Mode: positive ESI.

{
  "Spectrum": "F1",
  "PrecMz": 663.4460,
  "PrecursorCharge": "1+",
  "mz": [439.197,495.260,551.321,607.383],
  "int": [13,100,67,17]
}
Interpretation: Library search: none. Formula candidates: C38H63O9+, score 0.74. Top candidate: [M+H]+ of C38H62O9. Assuming C38H63O9+: main product ions: 607.383 C34H55O9+, 551.321 C30H47O9+, 495.260 C26H39O9+, 439.197 C22H31O9+. Losses from the precursor: C4H8 to 607.383. Retention time: 88.7 min.

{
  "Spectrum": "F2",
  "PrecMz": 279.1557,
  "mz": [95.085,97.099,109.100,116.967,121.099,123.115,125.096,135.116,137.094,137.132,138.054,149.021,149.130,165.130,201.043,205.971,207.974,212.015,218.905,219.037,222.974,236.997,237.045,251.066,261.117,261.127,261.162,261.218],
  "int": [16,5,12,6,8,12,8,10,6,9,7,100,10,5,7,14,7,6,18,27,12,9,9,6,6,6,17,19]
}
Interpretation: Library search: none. Formula: undetermined. By mass alone: 137.132 C10H17+, 95.085 C7H11+. Retention time: 87.2 min.

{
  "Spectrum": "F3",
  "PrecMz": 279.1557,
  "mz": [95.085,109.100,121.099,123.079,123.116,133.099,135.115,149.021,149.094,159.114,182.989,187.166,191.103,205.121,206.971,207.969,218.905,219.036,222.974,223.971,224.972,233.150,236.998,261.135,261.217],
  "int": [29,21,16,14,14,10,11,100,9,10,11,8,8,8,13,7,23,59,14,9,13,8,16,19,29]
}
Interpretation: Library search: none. Formula: undetermined. Losses from the precursor: C6H10O4 to 133.099. By mass alone: 95.085 C7H11+. Retention time: 88.3 min.

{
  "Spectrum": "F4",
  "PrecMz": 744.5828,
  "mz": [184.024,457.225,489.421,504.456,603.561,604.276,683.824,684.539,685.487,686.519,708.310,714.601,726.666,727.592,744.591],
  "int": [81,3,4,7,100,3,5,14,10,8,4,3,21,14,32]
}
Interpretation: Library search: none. Formula candidates: C42H84NO5P2+, score 0.08. Losses from the precursor: C2H8NO4P to 603.561. Retention time: 86.9 min.

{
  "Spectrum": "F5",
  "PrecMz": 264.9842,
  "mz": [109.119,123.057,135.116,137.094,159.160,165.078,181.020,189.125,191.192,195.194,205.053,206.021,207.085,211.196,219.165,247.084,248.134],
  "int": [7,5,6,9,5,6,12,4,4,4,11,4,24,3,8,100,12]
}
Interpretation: Likely inorganic or metal-containing ion. This scan alone may not settle the call. Estimated probability 0.78. Retention time: 79.3 min.

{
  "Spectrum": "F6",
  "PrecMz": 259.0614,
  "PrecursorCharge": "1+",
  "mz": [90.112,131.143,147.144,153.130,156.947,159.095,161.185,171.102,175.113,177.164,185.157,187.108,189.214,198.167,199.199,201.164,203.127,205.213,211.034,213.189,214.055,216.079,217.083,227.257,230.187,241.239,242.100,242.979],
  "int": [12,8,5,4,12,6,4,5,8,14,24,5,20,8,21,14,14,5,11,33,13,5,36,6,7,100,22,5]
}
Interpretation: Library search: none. Formula: undetermined. Retention time: 84.5 min.

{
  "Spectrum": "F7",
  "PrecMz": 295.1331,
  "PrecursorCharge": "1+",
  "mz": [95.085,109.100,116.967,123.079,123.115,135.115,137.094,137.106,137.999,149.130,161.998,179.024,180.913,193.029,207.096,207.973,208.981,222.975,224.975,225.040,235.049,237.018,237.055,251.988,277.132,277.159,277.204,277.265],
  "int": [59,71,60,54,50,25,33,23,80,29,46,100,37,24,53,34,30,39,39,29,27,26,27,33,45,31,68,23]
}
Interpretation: Ion formula probably C19H19O3+. This scan alone may not settle the call. Retention time: 90.1 min.

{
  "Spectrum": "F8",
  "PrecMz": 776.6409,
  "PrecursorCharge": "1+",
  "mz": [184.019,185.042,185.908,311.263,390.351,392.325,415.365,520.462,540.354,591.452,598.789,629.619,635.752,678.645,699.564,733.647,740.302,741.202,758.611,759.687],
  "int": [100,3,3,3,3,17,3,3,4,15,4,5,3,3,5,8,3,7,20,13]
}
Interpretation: Ion formula probably C47H86NO7+. Retention time: 78.2 min.

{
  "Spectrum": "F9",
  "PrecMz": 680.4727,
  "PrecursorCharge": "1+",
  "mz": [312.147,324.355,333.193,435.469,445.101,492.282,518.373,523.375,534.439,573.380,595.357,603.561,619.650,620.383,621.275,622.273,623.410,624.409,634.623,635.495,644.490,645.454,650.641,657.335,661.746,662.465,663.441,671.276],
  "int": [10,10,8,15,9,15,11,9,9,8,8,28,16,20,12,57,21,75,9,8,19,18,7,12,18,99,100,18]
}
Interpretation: Ion formula probably C38H66NO9+. Retention time: 78.8 min.

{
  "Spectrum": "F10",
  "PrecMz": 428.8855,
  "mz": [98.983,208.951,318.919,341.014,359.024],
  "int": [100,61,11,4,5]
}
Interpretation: Likely inorganic or metal-containing ion. Estimated probability 0.80. Retention time: 89.5 min.

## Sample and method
Organism: Homo sapiens
MS platform: LTQ Orbitrap Velos
Study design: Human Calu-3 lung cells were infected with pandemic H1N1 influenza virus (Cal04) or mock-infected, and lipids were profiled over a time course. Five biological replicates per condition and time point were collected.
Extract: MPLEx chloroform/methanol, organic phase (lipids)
Treatment: mock infection
Time: 24 h
Strain: Calu-3
Method: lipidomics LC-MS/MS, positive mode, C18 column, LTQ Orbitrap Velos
Material: cultured lung cells, lipid extract
Data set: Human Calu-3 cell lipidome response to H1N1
Tags: omics, lipidomics, H7N9
